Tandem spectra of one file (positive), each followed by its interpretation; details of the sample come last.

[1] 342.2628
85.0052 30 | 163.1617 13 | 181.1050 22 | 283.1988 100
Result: Tentative composition C19H36NO4+. A better scan would help confirm this. Much of the strong signal is not assigned to this ion. It comes off at 3.7 min.

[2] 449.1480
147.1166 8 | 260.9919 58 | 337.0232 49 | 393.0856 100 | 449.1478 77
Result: Mass differences fit C4H8 to 393.0856. By mass alone: 147.1166 C11H15+. Formula candidates: C19H31O8P2+, score 0.10. It comes off at 5.0 min.

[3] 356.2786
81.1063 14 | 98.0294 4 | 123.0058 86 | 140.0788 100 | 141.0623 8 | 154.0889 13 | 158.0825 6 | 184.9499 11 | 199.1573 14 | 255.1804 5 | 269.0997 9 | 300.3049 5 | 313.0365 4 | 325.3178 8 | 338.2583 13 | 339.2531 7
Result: Tentative composition C20H38NO4+. A better scan would help confirm this. Much of the strong signal is not assigned to this ion. It comes off at 5.2 min.

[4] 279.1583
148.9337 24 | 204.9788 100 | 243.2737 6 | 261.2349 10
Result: Tentative composition C16H23O4+. A better scan would help confirm this. Much of the strong signal is not assigned to this ion. It comes off at 4.2 min.

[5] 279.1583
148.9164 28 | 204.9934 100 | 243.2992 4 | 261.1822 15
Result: Ion formula C16H23O4+; adduct and structure open. A better scan would help confirm this. Much of the strong signal is not assigned to this ion. It comes off at 4.7 min.

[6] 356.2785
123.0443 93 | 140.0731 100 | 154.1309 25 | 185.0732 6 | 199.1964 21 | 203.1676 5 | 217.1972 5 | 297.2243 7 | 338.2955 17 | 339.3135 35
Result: Tentative composition C20H38NO4+. A better scan would help confirm this. Much of the strong signal is not assigned to this ion. It comes off at 4.8 min.

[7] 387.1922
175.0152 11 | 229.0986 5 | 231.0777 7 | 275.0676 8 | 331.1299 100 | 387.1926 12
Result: Mass differences fit C4H8 to 331.1299. Formula candidates: C19H32O6P+, score 0.17. It comes off at 5.0 min.

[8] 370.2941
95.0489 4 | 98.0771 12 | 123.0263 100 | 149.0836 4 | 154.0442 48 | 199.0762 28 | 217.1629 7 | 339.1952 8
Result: Tentative composition C21H40NO4+. A better scan would help confirm this. Much of the strong signal is not assigned to this ion. It comes off at 3.7 min.

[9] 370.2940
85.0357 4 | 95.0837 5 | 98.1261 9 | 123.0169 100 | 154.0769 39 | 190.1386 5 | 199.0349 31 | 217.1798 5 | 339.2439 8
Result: Tentative composition C21H40NO4+. It comes off at 4.0 min.

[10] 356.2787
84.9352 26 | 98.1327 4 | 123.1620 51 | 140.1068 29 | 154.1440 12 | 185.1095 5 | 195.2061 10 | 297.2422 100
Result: Tentative composition C20H38NO4+. Estimated probability 0.80. It comes off at 4.1 min.
Peak formulas, by exact mass: m/z 297.2422 C18H33O3+ (loss of C2H5NO) | m/z 140.1068 C8H14NO+

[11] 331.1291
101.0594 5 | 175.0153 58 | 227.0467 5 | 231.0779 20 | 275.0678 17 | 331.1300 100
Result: Tentative composition C15H24O6P+. Estimated probability 0.50. It comes off at 4.6 min.
Peak formulas, by exact mass: m/z 331.1300 C15H24O6P+ precursor | m/z 275.0678 C11H16O6P+ (loss of C4H8) | m/z 231.0779 C10H16O4P+ (loss of C5H8O2) | m/z 227.0467 C10H12O4P+ (loss of C5H12O2) | m/z 175.0153 C6H8O4P+ (loss of C9H16O2) | m/z 101.0594 C5H9O2+
Candidates for C15H23O6P [M+H]+, with the chance of each: CCCCOP(=O)(OCC1(CO)COC1)Oc1ccccc1 (in silico) 0.15 | other 0.85

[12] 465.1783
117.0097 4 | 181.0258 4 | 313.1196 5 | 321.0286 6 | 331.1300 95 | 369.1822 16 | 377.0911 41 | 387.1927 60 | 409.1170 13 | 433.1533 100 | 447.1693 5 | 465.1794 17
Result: Mass differences fit CH4O to 433.1533, C4H8 to 409.1170. Formula candidates: C20H35O8P2+, score 0.56. If right, neutral C20H34O8P2, [M+H]+. If C20H35O8P2+: assigned ions: 447.1693 C20H33O7P2+, 433.1533 C19H31O7P2+, 409.1170 C16H27O8P2+, 377.0911 C15H23O7P2+, 369.1822 C19H30O5P+, 321.0286 C11H15O7P2+, 313.1196 C15H22O5P+, 181.0258 C5H10O5P+. It comes off at 4.5 min.

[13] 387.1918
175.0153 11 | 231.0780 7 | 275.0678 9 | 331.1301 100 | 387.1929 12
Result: Mass differences fit C4H8 to 331.1301. Formula candidates: C19H32O6P+, score 0.40. It comes off at 4.0 min.

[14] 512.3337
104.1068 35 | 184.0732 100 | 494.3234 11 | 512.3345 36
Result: A weak lead: LPC 16:0;O, C24H50NO8P, [M+H]+. Estimated probability 0.99. It comes off at 3.6 min.
Peak formulas, by exact mass: m/z 512.3345 C24H51NO8P+ precursor | m/z 494.3234 C24H49NO7P+ (loss of H2O) | m/z 184.0732 C5H15NO4P+ | m/z 104.1068 C5H14NO+

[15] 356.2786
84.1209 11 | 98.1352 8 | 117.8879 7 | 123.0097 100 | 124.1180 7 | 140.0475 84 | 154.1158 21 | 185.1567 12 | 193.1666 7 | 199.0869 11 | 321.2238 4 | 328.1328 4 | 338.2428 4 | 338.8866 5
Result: Tentative composition C20H38NO4+. A better scan would help confirm this. It comes off at 3.7 min.

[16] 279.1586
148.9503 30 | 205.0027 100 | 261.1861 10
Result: Tentative composition C16H23O4+. A better scan would help confirm this. Much of the strong signal is not assigned to this ion. It comes off at 3.9 min.

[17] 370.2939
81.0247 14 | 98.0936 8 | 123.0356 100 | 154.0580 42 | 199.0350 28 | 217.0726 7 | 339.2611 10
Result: Tentative composition C21H40NO4+. A better scan would help confirm this. Much of the strong signal is not assigned to this ion. It comes off at 4.5 min.

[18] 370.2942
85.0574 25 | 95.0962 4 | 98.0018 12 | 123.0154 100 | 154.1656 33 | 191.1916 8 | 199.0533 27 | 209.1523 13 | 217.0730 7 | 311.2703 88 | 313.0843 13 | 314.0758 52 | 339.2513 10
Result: Tentative composition C21H40NO4+. A better scan would help confirm this. Much of the strong signal is not assigned to this ion. It comes off at 4.9 min.

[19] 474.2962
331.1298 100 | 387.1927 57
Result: Formula candidates: C24H45NO6P+, score 0.50. It comes off at 4.4 min.

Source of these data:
Organism: Homo sapiens
Acquired on: LTQ Velos ETD
Clinical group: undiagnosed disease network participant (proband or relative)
Material: blood plasma
Method: LC-MS/MS lipidomics, positive mode
Title: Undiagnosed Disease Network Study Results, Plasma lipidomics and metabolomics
